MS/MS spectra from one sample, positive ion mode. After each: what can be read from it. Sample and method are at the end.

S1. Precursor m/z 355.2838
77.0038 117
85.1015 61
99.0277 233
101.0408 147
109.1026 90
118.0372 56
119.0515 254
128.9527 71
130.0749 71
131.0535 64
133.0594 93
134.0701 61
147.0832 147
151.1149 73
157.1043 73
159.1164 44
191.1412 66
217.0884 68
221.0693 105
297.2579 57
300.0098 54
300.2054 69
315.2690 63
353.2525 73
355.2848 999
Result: Tentative composition C21H39O4+. This scan alone may not settle the call. Much of the strong signal is not assigned to this ion. RT 400 s.

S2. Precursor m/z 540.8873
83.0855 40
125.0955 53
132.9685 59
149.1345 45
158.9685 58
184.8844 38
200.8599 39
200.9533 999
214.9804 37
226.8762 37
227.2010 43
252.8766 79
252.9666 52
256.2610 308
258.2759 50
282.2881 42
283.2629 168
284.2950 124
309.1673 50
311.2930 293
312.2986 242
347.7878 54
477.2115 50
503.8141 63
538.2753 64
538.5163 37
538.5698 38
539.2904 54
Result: Reads as inorganic or metal-containing ion. This scan alone may not settle the call. RT 406 s.

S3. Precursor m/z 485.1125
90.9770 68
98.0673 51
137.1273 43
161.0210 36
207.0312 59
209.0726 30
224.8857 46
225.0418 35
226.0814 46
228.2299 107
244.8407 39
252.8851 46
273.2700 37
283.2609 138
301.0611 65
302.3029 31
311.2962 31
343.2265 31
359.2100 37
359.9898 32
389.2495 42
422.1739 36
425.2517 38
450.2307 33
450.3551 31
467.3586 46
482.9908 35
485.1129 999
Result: Tentative composition C23H21F3N2NaO3S+. This ion alone may not settle the call. RT 408 s.

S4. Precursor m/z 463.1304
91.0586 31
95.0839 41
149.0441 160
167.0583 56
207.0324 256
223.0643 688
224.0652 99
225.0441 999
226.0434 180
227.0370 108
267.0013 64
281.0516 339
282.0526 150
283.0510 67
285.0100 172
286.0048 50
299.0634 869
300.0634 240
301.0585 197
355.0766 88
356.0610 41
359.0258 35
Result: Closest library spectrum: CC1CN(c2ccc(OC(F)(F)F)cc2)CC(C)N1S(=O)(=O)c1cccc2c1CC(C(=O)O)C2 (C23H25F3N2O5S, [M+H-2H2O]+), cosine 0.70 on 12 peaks; too weak to name it. RT 409 s.

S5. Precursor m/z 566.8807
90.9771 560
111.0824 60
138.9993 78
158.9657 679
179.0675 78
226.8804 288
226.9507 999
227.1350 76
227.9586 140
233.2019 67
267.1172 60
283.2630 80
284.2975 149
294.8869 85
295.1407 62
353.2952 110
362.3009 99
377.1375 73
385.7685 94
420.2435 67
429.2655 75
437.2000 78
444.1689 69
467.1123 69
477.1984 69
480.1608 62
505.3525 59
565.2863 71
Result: Reads as inorganic or metal-containing ion. This scan alone may not settle the call. RT 410 s.

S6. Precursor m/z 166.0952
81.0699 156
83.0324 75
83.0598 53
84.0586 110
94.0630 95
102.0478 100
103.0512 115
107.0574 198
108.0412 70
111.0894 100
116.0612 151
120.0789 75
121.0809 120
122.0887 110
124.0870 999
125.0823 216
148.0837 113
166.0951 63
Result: Neutral losses: H2O to 148.0837. Low-mass fragments fit 83.0598 C4H7N2+. RT 411 s.

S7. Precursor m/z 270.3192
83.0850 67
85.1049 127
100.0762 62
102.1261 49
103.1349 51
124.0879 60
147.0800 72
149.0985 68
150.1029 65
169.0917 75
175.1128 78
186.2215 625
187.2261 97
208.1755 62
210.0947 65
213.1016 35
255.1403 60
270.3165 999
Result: Not annotated. RT 411 s.

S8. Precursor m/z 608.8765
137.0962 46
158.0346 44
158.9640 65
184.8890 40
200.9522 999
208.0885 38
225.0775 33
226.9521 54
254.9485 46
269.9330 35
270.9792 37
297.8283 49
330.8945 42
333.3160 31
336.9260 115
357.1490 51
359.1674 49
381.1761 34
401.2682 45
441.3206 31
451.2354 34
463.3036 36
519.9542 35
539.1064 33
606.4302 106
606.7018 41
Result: Reads as inorganic or metal-containing ion. This scan alone may not settle the call. RT 411 s.

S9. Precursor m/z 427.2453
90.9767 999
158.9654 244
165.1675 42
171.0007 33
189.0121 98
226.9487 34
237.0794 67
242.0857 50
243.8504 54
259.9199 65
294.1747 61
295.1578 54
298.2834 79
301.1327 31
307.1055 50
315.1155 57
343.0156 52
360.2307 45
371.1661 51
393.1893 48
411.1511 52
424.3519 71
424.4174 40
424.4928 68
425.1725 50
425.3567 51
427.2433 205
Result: Tentative composition C24H36NaO5+. This scan alone may not settle the call. Much of the strong signal is not assigned to this ion. RT 412 s.

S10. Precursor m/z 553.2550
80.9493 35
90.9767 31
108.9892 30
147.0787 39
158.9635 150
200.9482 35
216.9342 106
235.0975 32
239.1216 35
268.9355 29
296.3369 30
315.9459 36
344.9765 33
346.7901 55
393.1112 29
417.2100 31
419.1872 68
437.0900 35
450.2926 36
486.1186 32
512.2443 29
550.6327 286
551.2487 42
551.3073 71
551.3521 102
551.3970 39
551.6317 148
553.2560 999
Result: Tentative composition C33H38NaO6+. RT 415 s.

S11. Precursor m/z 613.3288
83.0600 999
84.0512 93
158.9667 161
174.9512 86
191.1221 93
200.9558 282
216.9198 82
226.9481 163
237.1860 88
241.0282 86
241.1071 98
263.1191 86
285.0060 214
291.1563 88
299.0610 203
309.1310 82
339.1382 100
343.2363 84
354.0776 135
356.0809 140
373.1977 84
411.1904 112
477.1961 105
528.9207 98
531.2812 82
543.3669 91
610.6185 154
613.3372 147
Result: Tentative composition C34H37N12+. This scan alone may not settle the call. RT 415 s.
Peaks:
411.1904 = C22H21N9+•
343.2363 = C17H27N8+
309.1310 = C13H13N10+
83.0600 = C4H7N2+

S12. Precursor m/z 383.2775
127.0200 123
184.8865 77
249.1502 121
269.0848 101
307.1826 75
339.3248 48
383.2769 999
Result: Tentative composition C22H39O5+. This scan alone may not settle the call. RT 415 s.

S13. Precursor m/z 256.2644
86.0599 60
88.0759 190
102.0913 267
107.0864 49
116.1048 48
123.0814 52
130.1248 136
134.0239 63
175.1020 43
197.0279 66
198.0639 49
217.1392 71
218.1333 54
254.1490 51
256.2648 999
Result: Ion C16H34NO+, likely [M+H]+ of C16H33NO; structure open. RT 415 s.

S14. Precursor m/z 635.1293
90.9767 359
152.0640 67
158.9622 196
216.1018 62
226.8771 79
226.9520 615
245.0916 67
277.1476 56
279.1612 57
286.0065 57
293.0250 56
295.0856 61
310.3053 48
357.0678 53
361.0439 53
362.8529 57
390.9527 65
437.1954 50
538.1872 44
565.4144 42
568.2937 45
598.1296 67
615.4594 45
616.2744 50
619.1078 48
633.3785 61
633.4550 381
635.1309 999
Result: Reads as inorganic or metal-containing ion. This scan alone may not settle the call. RT 416 s.

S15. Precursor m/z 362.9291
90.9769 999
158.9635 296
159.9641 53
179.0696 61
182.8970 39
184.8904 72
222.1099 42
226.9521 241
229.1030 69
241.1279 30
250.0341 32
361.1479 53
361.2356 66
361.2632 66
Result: Reads as inorganic or metal-containing ion. RT 416 s.

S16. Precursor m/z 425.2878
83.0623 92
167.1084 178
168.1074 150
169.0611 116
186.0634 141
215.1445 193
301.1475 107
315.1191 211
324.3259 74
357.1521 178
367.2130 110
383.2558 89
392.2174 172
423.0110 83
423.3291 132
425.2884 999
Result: Tentative composition C22H42NaO6+. This scan alone may not settle the call. RT 417 s.

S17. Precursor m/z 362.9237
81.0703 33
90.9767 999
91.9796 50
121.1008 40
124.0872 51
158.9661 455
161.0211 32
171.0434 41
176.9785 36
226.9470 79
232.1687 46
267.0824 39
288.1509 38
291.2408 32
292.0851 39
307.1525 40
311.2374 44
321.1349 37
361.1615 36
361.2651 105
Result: Reads as inorganic or metal-containing ion. RT 417 s.

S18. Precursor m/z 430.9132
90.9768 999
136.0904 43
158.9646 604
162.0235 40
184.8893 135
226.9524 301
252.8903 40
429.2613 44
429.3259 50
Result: Reads as salt cluster ion (C6H6O12Na7+). RT 419 s.

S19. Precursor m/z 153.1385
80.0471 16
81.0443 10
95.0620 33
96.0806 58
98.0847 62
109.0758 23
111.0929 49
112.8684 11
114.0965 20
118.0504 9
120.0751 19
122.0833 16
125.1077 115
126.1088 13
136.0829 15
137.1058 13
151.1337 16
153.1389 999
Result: The ion is C9H17N2+. Likely class: Azepanes. This scan alone may not settle the call. RT 419 s.
Peaks:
125.1077 = C7H13N2+ (loss of C2H4)
109.0758 = C6H9N2+ (loss of C3H8)
96.0806 = C6H10N+ (loss of C3H7N)
81.0443 = C4H5N2+ (loss of C5H12)

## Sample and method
Acquired on: maXis
Method: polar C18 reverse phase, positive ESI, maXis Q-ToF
Run type: blank
Dataset: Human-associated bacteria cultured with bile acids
